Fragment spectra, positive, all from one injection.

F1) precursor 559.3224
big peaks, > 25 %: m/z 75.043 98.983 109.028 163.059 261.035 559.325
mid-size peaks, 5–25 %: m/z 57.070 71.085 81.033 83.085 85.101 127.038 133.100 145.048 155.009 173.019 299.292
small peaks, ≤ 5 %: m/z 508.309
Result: Ranked ion formulas (unconfirmed): C25H52O11P+ 0.75; C30H48NaO8+ 0.25. If right, neutral C25H51O11P, [M+H]+. Assuming C25H52O11P+: assigned ions: 299.292 C19H39O2+, 261.035 C6H14O9P+, 173.019 C3H10O6P+, 163.059 C6H11O5+, 155.009 C3H8O5P+, 145.048 C6H9O4+, 133.100 C10H13+, 127.038 C6H7O3+, 109.028 C6H5O2+, 98.983 H4O4P+, 85.101 C6H13+, 83.085 C6H11+, 81.033 C5H5O+, 75.043 C3H7O2+, 71.085 C5H11+, 57.070 C4H9+. RT 597 s.

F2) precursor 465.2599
big peaks, > 25 %: m/z 227.199 [C14H27O2+] 465.257 [C22H42O8P+ precursor]
mid-size peaks, 5–25 %: m/z 385.291 [C22H41O5+]
small peaks, ≤ 5 %: m/z 93.070 95.085 97.064 109.101 [C8H13+] 123.117 125.095 133.085 133.101 [C10H13+] 135.080 149.096 159.117 189.126 227.144 269.117 455.998
Result: Best ion formula, uncertain: C22H42O8P+. Another ion of the same compound would help confirm this. (p = 0.63). RT 588 s.

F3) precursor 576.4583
big peaks, > 25 %: m/z 576.456 [C33H63NNaO5+ precursor]
mid-size peaks, 5–25 %: m/z 334.233 [C18H33NNaO3+]
small peaks, ≤ 5 %: m/z 335.237 362.266 405.222
Result: [M+Na]+ of C33H63NO5; probably NAGly 15:0/16:0, CCCCCCCCCCCCCCC(=O)OC(CCCCCCCC)CCCCCCC(=O)NCC(=O)O or a near isomer. Likely class: Carboxylic acids and derivatives. (p = 0.89). RT 789 s.
Structure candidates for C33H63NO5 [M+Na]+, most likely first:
Topostin B-553, CCCCCCCCCCCCCC(CC(=O)NCC(=O)O)OC(=O)CCCCCCCCCCCC(C)C: 0.29
NAGly 15:0/16:0, CCCCCCCCCCCCCCC(=O)OC(CCCCCCCC)CCCCCCC(=O)NCC(=O)O: 0.26
CC(C)CCCCCCCCCCCC(=O)OC(CCCCCCCCCCC(C)C)CC(=O)NCC(=O)O: 0.08
CC(C)CCCCCCCCCCCC(CC(=O)NCC(=O)O)OC(=O)CCCCCCCCCCC(C)C: 0.05
something else: 0.32

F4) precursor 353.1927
big peaks, > 25 %: m/z 353.190 [C17H30NaO6+ precursor]
mid-size peaks, 5–25 %: m/z 133.101 [C10H13+] 135.116 [C10H15+] 147.116 [C11H15+] 225.164 321.184 335.199
small peaks, ≤ 5 %: m/z 95.085 [C7H11+] 105.070 [C8H9+] 107.085 [C8H11+] 109.101 [C8H13+] 145.101 [C11H13+] 149.096 [C10H13O+] 211.147 [C16H19+] 279.173 293.152 307.168 325.215
Result: Best ion formula, uncertain: C17H30NaO6+. A better scan would help confirm this. (p = 0.70). RT 562 s.

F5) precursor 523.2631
big peaks, > 25 %: m/z 117.054 [C5H9O3+] 176.991 [C3H7NaO5P+] 195.002 [C3H9NaO6P+] 369.259 [C19H38NaO5+] 523.261 [C22H45NaO10P+ precursor]
mid-size peaks, 5–25 %: m/z 219.002 [C5H9NaO6P+] 269.038 [C6H15NaO8P+] 311.256 [C19H35O3+] 370.262 413.204 431.214 [C19H37NaO7P+] 449.225 [C19H39NaO8P+] 505.251 [C22H43NaO9P+]
small peaks, ≤ 5 %: m/z 139.036 [C5H8NaO3+] 329.267 [C19H37O4+] 333.239 351.248 [C19H36NaO4+] 487.240
Result: Tentatively the lipid LPG 16:0;O (C22H45O10P, [M+Na]+). (p = 0.78). RT 547 s.

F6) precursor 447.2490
big peaks, > 25 %: m/z 136.999 [C3H6O4P+] 155.009 [C3H8O5P+] 193.025 [C6H10O5P+] 237.220 [C16H29O+] 311.256 [C19H35O3+] 447.247 [C22H40O7P+ precursor]
mid-size peaks, 5–25 %: m/z 69.069 [C5H9+] 81.069 [C6H9+] 83.085 [C6H11+] 95.085 [C7H11+] 97.100 [C7H13+] 98.983 [H4O4P+] 111.116 [C8H15+] 121.100 [C9H13+] 135.116 [C10H15+] 211.035 [C6H12O6P+] 238.223 312.259
Result: Best ion formula, uncertain: C22H40O7P+. Likely class: Glycerophospholipids. (p = 0.78). RT 601 s.

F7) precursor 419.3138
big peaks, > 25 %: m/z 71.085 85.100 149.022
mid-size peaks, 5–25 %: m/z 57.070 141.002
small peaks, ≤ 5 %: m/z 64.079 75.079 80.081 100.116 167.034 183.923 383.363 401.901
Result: Ranked ion formulas (unconfirmed): C26H43O4+ 0.87. If right, neutral C26H42O4, [M+H]+. Assuming C26H43O4+: fragments: 149.022 C8H5O3+, 85.100 C6H13+, 71.085 C5H11+, 57.070 C4H9+. RT 692 s.

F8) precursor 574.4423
big peaks, > 25 %: m/z 348.249 [C19H35NNaO3+] 574.440 [C33H61NNaO5+ precursor]
small peaks, ≤ 5 %: m/z 334.234 [C18H33NNaO3+] 349.251
Result: Tentatively CCCCC=CCCCCCCCC(=O)OC(CCCCCCCC)CCCCCCCC(=O)NCC(=O)O or a related isomer (C33H61NO5, [M+Na]+). Likely class: Carboxylic acids and derivatives. (p = 0.52). RT 770 s.
Structure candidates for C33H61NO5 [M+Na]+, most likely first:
CCCCC=CCCCCCCCC(=O)OC(CCCCCCCC)CCCCCCCC(=O)NCC(=O)O: 0.20
CC(C)CCCCCCC=CCCC(=O)OC(CCCCCCCCCCCC(C)C)CC(=O)NCC(=O)O (in silico): 0.08
something else: 0.72

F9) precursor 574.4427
big peaks, > 25 %: m/z 348.248 [C19H35NNaO3+] 574.440 [C33H61NNaO5+ precursor]
small peaks, ≤ 5 %: m/z 334.234 349.252
Result: Tentatively CCCCC=CCCCCCCCC(=O)OC(CCCCCCCC)CCCCCCCC(=O)NCC(=O)O or a related isomer (C33H61NO5, [M+Na]+). Likely class: Carboxylic acids and derivatives. (p = 0.52). RT 769 s.
Structure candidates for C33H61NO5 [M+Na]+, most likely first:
CCCCC=CCCCCCCCC(=O)OC(CCCCCCCC)CCCCCCCC(=O)NCC(=O)O: 0.20
CC(C)CCCCCCC=CCCC(=O)OC(CCCCCCCCCCCC(C)C)CC(=O)NCC(=O)O (in silico): 0.08
something else: 0.72

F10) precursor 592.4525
big peaks, > 25 %: m/z 334.232 [C18H33NNaO3+] 592.450 [C33H63NNaO6+ precursor]
small peaks, ≤ 5 %: m/z 281.207 335.236
Result: Ion C33H63NNaO6+, likely [M+Na]+ of C33H63NO6; structure open. Likely class: Carboxylic acids and derivatives. (p = 0.90). RT 724 s.
Structure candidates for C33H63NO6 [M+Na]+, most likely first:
CC(C)CCCCCCCCCCC(CC(=O)NCC(=O)O)OC(=O)CC(O)CCCCCCCCCC(C)C (in silico): 0.12
COC(=O)CNC(=O)CC(CCCCCCCCCC(C)C)OC(=O)CC(O)CCCCCCCCCC(C)C (in silico): 0.05
something else: 0.83

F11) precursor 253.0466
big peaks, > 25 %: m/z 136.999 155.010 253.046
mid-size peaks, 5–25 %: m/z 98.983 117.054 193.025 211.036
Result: Neutral losses: C2H4O2 to 193.025. Small ions: 117.054 C5H9O3+. Ranked ion formulas (unconfirmed): C8H14O7P+ 0.32; C10H14KO5+ 0.13; C13H10NaO4+ 0.08. RT 547 s.

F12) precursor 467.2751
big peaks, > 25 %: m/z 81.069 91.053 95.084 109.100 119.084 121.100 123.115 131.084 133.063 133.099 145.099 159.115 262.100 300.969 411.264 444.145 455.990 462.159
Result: Small ions: 159.115 C12H15+, 109.100 C8H13+, 81.069 C6H9+. RT 631 s.

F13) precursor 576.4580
big peaks, > 25 %: m/z 576.457 [C33H63NNaO5+ precursor]
mid-size peaks, 5–25 %: m/z 334.233 [C18H33NNaO3+] 348.249 [C19H35NNaO3+]
small peaks, ≤ 5 %: m/z 335.237 349.252 405.223
Result: Ion C33H63NNaO5+, likely [M+Na]+ of C33H63NO5; structure open. Likely class: Carboxylic acids and derivatives. (p = 0.98). RT 800 s.
Structure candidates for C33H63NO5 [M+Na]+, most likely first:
NAGly 15:0/16:0, CCCCCCCCCCCCCCC(=O)OC(CCCCCCCC)CCCCCCC(=O)NCC(=O)O: 0.23
Topostin B-553, CCCCCCCCCCCCCC(CC(=O)NCC(=O)O)OC(=O)CCCCCCCCCCCC(C)C: 0.11
CC(C)CCCCCCCCCCCC(CC(=O)NCC(=O)O)OC(=O)CCCCCCCCCCC(C)C: 0.08
2-(9-tetradecanoyloxyheptadecanoylamino)acetic acid, CCCCCCCCCCCCCC(=O)OC(CCCCCCCC)CCCCCCCC(=O)NCC(=O)O: 0.05
something else: 0.53

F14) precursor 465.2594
big peaks, > 25 %: m/z 465.260 [C22H42O8P+ precursor]
mid-size peaks, 5–25 %: m/z 85.100 [C6H13+] 89.059 [C4H9O2+] 93.069 [C7H9+] 95.085 [C7H11+] 107.085 [C8H11+] 109.064 [C7H9O+] 109.100 [C8H13+] 119.084 [C9H11+] 123.116 [C9H15+] 133.085 [C6H13O3+] 135.116 [C10H15+] 137.131 [C10H17+] 159.115 [C12H15+] 227.197 357.198 385.290 455.987
Result: Best ion formula, uncertain: C22H42O8P+. Another ion of the same compound would help confirm this. (p = 0.76). RT 602 s.

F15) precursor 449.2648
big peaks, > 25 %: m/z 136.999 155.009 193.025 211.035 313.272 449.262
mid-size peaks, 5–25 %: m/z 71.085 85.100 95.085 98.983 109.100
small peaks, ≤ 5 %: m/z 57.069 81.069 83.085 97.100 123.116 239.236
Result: Small ions: 109.100 C8H13+, 95.085 C7H11+, 85.100 C6H13+, 71.085 C5H11+. Ranked ion formulas (unconfirmed): C22H42O7P+ 0.46. RT 631 s.

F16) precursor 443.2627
big peaks, > 25 %: m/z 97.100 [C7H13+] 125.095 [C8H13O+] 203.127 [C10H19O4+]
mid-size peaks, 5–25 %: m/z 83.085 [C6H11+] 107.085 [C8H11+] 111.080 [C7H11O+] 135.080 [C9H11O+] 139.111 [C9H15O+] 153.090 [C9H13O2+] 157.121 [C9H17O2+] 171.101 [C9H15O3+] 185.116 [C10H17O3+] 189.111 [C9H17O4+]
small peaks, ≤ 5 %: m/z 93.069 [C7H9+] 121.100 [C9H13+] 143.106 157.085 217.141
Result: Ion C23H39O8+, likely [M+H]+ of C23H38O8; structure open. (p = 0.74). RT 544 s.

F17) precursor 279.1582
big peaks, > 25 %: m/z 149.022 [C8H5O3+]
mid-size peaks, 5–25 %: m/z 247.168
small peaks, ≤ 5 %: m/z 57.069 [C4H9+] 95.085 121.100 167.033 191.106 223.132
Result: Tentatively Dibutyl phthalate, CCCCOC(=O)c1ccccc1C(=O)OCCCC or a related isomer (C16H22O4, [M+H]+). Likely class: Benzene and substituted derivatives. (p = 0.50). RT 582 s.
Structure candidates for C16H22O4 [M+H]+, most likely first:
Dibutyl phthalate, CCCCOC(=O)c1ccccc1C(=O)OCCCC: 0.50
Diisobutyl phthalate, CC(C)COC(=O)c1ccccc1C(=O)OCC(C)C: 0.07
MEHP, CCCCC(CC)COC(=O)c1ccccc1C(=O)O: 0.05
something else: 0.38

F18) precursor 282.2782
big peaks, > 25 %: m/z 247.241 [C18H31+] 265.251 [C18H33O+] 282.277 [C18H36NO+ precursor]
mid-size peaks, 5–25 %: m/z 69.069 [C5H9+] 81.069 [C6H9+] 83.085 [C6H11+] 95.085 [C7H11+] 97.100 [C7H13+] 100.075 [C5H10NO+] 109.100 [C8H13+] 111.116 [C8H15+] 114.091 [C6H12NO+] 121.100 [C9H13+] 128.106 [C7H14NO+] 135.116 [C10H15+] 142.122 [C8H16NO+] 149.132 [C11H17+] 163.147
Result: Tentatively the lipid FA 18:1 amide (C18H35NO, [M+H]+). (p = 0.51). RT 634 s.

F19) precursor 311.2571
big peaks, > 25 %: m/z 83.085 [C6H11+] 97.100 [C7H13+] 311.256 [C19H35O3+ precursor]
mid-size peaks, 5–25 %: m/z 69.069 [C5H9+] 71.085 [C5H11+] 95.085 [C7H11+] 111.116 [C8H15+] 121.100 [C9H13+] 135.116 [C10H15+]
small peaks, ≤ 5 %: m/z 57.069 [C4H9+] 81.069 [C6H9+] 85.100 [C6H13+] 97.064 [C6H9O+] 107.085 [C8H11+] 109.100 [C8H13+] 111.080 [C7H11O+] 139.111 [C9H15O+] 149.132 [C11H17+]
Result: Ion C19H35O3+, likely [M+H-H2O]+ of C19H36O4; structure open. Likely class: Glycerolipids. (p = 0.87). RT 585 s.

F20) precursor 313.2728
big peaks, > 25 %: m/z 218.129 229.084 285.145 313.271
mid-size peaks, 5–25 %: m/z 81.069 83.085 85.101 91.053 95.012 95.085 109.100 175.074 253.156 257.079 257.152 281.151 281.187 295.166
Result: Ion formula C19H37O3+; adduct and structure open. A better scan would help confirm this. RT 579 s.

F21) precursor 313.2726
big peaks, > 25 %: m/z 81.069 [C6H9+] 83.085 [C6H11+] 95.085 [C7H11+] 97.100 [C7H13+] 109.100 [C8H13+] 123.116 [C9H15+] 133.100 [C10H13+] 141.127 [C9H17O+] 155.142 [C10H19O+] 197.131 229.157 235.146 245.225 [C18H29+] 253.157 253.253 263.234 [C18H31O+] 281.152 313.271 [C19H37O3+ precursor]
Result: Ion C19H37O3+, likely [M+H]+ of C19H36O3; structure open. (p = 0.82). RT 593 s.

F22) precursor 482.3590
big peaks, > 25 %: m/z 104.106 [C5H14NO+]
mid-size peaks, 5–25 %: m/z 184.072 [C5H15NO4P+] 482.357 [C24H53NO6P+ precursor]
small peaks, ≤ 5 %: m/z 86.096 [C5H12N+] 124.999
Result: Probably LPC O-16:0, C24H52NO6P, as [M+H]+. (p = 0.84). RT 570 s.

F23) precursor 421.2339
big peaks, > 25 %: m/z 136.999 [C3H6O4P+] 155.009 [C3H8O5P+] 285.240 [C17H33O3+]
mid-size peaks, 5–25 %: m/z 71.085 [C5H11+] 95.085 [C7H11+] 98.983 [H4O4P+] 109.100 [C8H13+] 193.025 [C6H10O5P+] 211.035 [C6H12O6P+] 211.205 [C14H27O+]
small peaks, ≤ 5 %: m/z 81.069 [C6H9+] 83.085 85.100 [C6H13+] 111.116 123.116 [C9H15+] 137.131 210.960 219.137
Result: Probably LPG 14:0, C20H41O9P, as [M+H-2H2O]+. (p = 0.75). RT 548 s.

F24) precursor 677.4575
big peaks, > 25 %: m/z 489.352 [C28H50NaO5+] 505.346 [C28H50NaO6+] 677.456 [C37H66NaO9+ precursor]
mid-size peaks, 5–25 %: m/z 195.098 [C9H16NaO3+] 211.094 [C11H15O4+] 323.084 421.217 [C21H34NaO7+] 429.319 [C24H45O6+] 467.370 [C28H51O5+] 486.364 [C29H51NaO4+•]
small peaks, ≤ 5 %: m/z 93.943 125.874 128.846 144.137 367.853 428.853 565.284 580.061
Result: Best ion formula, uncertain: C37H66NaO9+. RT 683 s.

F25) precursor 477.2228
big peaks, > 25 %: m/z 279.061 [C15H12NaO4+] 477.220 [C27H34NaO6+ precursor]
mid-size peaks, 5–25 %: m/z 111.116 [C8H15+] 389.170 [C23H26NaO4+]
small peaks, ≤ 5 %: m/z 69.069 [C5H9+] 91.053 109.100 171.004
Result: Tentatively CC(C)C(=O)OCC(C)(C)C(OC(=O)c1ccccc1C(=O)OCc1ccccc1)C(C)C or a related isomer (C27H34O6, [M+Na]+). (p = 0.54). RT 626 s.
Structure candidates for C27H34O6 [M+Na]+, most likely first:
CC(C)C(=O)OCC(C)(C)C(OC(=O)c1ccccc1C(=O)OCc1ccccc1)C(C)C: 0.54
CCCC(=O)OCC(C)(C)C(OC(=O)c1ccccc1C(=O)OCc1ccccc1)C(C)C: 0.08
CC(C)C(=O)OC(C(C)C)C(C)(C)COC(=O)c1ccccc1C(=O)OCc1ccccc1 (in silico): 0.03
something else: 0.35

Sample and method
Source given for the study: environmental samples
MS platform: LTQ Orbitrap Elite
Study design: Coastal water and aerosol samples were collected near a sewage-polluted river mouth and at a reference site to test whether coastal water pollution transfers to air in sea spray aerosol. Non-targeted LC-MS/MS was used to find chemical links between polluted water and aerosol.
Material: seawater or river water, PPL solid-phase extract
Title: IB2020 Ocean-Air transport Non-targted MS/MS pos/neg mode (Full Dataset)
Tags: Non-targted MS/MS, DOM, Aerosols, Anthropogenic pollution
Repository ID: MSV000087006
